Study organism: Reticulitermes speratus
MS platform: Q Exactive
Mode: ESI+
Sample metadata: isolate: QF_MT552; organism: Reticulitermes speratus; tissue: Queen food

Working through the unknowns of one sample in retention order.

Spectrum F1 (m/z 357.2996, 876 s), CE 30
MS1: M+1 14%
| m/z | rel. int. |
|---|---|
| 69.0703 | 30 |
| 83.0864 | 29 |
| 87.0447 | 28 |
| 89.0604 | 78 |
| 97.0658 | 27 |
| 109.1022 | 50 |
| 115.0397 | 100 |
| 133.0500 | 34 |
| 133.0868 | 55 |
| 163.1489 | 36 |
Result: Best ion formula, uncertain: C21H41O4+.

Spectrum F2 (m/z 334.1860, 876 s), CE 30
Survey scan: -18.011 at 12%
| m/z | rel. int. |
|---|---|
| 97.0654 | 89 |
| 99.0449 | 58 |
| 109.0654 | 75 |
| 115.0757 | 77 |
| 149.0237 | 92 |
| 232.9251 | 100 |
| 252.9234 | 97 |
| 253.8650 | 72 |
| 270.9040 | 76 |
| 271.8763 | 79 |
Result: Best ion formula, uncertain: C15H28NO7+. The call may need more than this one scan.

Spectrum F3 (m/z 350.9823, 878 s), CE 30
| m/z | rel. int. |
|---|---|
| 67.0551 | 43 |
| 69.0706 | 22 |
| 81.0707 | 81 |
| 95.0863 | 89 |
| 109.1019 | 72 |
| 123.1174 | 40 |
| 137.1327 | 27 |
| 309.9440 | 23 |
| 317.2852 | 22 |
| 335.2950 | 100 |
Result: No confident formula. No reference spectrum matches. The spectrum may be mixed.

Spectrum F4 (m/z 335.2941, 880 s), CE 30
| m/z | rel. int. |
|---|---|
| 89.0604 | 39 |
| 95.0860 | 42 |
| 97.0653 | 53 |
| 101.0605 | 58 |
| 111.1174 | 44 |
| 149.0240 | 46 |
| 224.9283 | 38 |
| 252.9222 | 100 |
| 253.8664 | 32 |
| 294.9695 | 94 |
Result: No confident formula. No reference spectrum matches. The spectrum may be mixed.

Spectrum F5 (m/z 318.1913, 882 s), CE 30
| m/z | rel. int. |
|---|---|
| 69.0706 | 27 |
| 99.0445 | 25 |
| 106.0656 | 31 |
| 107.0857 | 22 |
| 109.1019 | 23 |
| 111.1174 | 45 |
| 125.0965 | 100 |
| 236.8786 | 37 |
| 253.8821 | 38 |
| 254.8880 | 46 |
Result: Best ion formula, uncertain: C15H28NO6+. The call may need more than this one scan. The spectrum may be mixed.

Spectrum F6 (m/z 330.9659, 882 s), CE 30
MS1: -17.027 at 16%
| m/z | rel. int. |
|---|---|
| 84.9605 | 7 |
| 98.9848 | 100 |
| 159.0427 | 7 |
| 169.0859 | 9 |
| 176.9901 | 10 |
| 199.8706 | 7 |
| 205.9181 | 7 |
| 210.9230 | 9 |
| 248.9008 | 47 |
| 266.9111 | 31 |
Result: Likely inorganic or metal-containing ion.

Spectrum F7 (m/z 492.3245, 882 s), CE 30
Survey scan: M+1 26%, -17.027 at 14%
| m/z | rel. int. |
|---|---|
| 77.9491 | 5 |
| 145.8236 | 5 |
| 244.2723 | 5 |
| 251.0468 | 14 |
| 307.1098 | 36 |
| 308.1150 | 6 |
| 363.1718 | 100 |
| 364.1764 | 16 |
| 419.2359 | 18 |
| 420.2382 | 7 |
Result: Ion formula C28H47NO4P+; adduct and structure open.

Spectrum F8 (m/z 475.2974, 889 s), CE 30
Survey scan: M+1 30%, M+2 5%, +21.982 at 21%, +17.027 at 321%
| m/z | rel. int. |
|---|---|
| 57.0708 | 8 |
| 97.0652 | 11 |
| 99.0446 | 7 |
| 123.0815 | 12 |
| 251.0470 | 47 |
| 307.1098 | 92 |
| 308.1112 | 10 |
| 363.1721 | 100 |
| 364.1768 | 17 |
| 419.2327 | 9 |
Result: C28H44O4P+; most likely C28H43O4P as [M+H]+. No structure assigned.
Ranked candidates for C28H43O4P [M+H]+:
- 30% bis(2,4-ditert-butylphenyl) hydrogen phosphate, CC(C)(C)c1ccc(OP(=O)(O)Oc2ccc(C(C)(C)C)cc2C(C)(C)C)c(C(C)(C)C)c1
- 7% bis(2,6-ditert-butylphenyl) hydrogen phosphate, CC(C)(C)c1cccc(C(C)(C)C)c1OP(=O)(O)Oc1c(C(C)(C)C)cccc1C(C)(C)C
- 4% CC(C)(C)CC(C)(C)c1ccc(OP(=O)(O)Oc2ccc(C(C)(C)CC(C)(C)C)cc2)cc1
- 3% bis(3,5-ditert-butylphenyl) hydrogen phosphate, CC(C)(C)c1cc(OP(=O)(O)Oc2cc(C(C)(C)C)cc(C(C)(C)C)c2)cc(C(C)(C)C)c1
- 56% something else

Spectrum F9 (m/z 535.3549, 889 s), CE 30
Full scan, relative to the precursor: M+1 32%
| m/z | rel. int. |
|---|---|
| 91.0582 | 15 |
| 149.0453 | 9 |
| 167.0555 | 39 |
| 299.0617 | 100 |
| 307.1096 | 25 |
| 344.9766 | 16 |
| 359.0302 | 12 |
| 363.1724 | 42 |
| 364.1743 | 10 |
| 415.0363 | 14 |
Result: Likely siloxane background ion.

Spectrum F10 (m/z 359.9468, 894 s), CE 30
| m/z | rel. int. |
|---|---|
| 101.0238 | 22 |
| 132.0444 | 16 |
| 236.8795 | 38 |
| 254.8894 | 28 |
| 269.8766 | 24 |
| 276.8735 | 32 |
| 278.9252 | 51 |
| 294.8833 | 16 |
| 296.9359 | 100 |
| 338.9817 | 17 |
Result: Likely inorganic or metal-containing ion. The spectrum may be mixed.

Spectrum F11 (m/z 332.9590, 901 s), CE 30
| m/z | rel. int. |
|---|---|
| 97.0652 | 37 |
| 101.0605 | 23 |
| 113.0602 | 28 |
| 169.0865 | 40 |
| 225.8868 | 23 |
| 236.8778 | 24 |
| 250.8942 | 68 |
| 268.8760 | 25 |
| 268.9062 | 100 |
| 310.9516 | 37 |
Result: Likely inorganic or metal-containing ion.

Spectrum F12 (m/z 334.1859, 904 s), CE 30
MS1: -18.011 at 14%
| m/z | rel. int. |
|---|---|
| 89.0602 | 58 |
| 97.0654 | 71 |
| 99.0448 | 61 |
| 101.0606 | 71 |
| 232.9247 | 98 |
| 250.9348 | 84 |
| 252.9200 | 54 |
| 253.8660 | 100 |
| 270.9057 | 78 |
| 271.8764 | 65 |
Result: No confident formula. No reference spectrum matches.

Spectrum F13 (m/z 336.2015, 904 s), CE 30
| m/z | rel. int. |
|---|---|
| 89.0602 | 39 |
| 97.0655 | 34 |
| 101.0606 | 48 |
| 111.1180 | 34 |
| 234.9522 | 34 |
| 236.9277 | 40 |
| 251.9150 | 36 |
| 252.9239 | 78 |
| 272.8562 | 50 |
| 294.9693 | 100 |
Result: Best ion formula, uncertain: C15H30NO7+. Another ion of the same compound would help confirm this. Much of the strong signal is not assigned to this ion. The spectrum may be mixed.

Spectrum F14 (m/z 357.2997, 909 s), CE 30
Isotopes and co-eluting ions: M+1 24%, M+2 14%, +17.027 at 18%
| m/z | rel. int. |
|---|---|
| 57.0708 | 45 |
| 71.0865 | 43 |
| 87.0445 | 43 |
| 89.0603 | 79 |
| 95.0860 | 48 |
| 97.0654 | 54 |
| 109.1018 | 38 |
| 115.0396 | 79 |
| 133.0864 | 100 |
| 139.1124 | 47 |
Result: Best ion formula, uncertain: C21H41O4+.

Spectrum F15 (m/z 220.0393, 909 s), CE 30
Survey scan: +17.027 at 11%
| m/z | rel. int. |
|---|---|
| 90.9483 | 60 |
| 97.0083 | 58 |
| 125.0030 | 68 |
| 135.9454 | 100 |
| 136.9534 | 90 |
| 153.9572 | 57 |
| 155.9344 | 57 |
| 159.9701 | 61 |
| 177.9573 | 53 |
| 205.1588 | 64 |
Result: No confident formula. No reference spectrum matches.

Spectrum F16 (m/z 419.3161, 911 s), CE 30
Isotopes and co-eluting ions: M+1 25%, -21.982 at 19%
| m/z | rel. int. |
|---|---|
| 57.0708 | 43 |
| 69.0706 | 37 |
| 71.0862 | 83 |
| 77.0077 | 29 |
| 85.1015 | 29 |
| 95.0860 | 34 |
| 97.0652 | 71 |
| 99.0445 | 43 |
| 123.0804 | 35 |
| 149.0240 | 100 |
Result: C26H43O4+; most likely C26H42O4 as [M+H]+. No structure assigned.
Ranked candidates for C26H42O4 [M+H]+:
- 26% Diisononyl phthalate, CC(C)CCCCCCOC(=O)c1ccccc1C(=O)OCCCCCCC(C)C
- 3% bis(3,7-dimethylocta-1,6-dien-3-yl) hexanedioate, C=CC(C)(CCC=C(C)C)OC(=O)CCCCC(=O)OC(C)(C=C)CCC=C(C)C
- 71% something else

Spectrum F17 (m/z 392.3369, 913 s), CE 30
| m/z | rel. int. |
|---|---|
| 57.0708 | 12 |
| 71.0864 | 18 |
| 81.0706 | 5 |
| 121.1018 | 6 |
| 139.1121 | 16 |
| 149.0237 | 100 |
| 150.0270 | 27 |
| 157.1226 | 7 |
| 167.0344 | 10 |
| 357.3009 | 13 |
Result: Best ion formula, uncertain: C21H46NO5+. Another ion of the same compound would help confirm this. The spectrum may be mixed.

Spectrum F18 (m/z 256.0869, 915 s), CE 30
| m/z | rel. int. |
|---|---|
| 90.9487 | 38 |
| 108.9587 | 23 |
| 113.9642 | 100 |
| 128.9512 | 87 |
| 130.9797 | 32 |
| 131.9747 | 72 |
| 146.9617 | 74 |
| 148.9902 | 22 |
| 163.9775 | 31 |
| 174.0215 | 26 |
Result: Likely iron adduct ion: FeC10H20N2O2+.

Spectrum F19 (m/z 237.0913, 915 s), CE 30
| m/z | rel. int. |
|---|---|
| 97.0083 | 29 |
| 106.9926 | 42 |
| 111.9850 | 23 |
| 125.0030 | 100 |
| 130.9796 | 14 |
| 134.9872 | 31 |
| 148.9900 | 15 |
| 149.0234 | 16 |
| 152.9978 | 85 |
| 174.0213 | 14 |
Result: No confident formula. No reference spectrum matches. The spectrum may be mixed.

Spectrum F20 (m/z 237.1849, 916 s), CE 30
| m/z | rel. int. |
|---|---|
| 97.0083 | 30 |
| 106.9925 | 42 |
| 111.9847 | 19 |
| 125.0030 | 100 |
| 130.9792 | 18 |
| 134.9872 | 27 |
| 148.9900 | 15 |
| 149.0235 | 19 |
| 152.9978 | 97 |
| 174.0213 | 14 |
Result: Best ion formula, uncertain: C15H25O2+. The call may need more than this one scan. Much of the strong signal is not assigned to this ion. The spectrum may be mixed.

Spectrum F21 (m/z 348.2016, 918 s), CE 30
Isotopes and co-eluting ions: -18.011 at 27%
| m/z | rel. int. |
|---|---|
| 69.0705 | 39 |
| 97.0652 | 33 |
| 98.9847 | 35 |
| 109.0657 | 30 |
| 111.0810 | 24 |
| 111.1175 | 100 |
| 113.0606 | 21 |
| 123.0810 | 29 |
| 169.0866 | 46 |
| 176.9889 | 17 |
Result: Best ion formula, uncertain: C16H30NO7+. The call may need more than this one scan.

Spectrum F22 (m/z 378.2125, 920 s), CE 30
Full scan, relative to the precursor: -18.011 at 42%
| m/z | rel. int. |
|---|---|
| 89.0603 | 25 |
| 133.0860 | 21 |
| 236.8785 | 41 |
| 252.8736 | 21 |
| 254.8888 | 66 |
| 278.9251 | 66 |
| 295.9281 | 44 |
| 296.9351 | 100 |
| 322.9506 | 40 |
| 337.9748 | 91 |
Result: No confident formula. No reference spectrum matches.

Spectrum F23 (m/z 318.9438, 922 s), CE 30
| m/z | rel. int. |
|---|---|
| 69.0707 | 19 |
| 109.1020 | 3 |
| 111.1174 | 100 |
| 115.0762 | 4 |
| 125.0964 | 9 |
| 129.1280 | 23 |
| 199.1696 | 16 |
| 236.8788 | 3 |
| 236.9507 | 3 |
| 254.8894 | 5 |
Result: No confident formula. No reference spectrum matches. The spectrum may be mixed.

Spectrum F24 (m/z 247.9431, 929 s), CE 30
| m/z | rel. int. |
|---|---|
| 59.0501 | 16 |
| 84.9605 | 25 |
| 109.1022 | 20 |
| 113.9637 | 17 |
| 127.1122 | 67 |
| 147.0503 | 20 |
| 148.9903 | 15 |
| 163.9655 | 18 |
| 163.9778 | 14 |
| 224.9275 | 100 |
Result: Likely iron adduct ion: FeC6H8O5S+.

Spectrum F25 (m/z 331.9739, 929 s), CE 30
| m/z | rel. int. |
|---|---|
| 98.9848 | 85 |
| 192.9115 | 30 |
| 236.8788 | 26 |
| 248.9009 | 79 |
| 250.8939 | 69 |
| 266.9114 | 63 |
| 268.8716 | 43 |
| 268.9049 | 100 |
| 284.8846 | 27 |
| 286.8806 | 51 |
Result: Likely inorganic or metal-containing ion. The spectrum may be mixed.

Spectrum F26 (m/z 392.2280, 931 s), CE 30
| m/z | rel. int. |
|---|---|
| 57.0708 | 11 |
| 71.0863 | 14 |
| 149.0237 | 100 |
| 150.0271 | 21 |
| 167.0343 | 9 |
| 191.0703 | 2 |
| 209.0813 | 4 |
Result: Best ion formula, uncertain: C18H34NO8+. The call may need more than this one scan. The spectrum may be mixed.

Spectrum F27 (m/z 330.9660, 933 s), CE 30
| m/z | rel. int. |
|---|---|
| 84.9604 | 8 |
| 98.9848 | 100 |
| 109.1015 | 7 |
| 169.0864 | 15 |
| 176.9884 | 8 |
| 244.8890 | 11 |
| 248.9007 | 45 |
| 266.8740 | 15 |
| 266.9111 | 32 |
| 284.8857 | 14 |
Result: Likely inorganic or metal-containing ion.

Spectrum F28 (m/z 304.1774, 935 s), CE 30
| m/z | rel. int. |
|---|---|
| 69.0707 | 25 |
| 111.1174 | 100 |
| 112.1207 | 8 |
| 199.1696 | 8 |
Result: No confident formula. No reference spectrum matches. The spectrum may be mixed.

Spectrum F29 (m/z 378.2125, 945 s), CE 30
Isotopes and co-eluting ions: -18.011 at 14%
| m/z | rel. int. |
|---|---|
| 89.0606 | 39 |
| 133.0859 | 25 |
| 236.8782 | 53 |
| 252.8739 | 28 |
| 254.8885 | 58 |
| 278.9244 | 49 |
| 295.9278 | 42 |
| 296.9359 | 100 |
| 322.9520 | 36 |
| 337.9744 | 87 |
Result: No confident formula. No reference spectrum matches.

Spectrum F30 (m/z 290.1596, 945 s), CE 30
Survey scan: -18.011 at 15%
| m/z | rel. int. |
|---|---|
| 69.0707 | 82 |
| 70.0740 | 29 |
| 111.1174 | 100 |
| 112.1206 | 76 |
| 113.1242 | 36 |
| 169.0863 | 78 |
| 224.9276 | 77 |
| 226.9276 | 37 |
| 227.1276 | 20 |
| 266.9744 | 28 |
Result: Best ion formula, uncertain: C13H24NO6+.
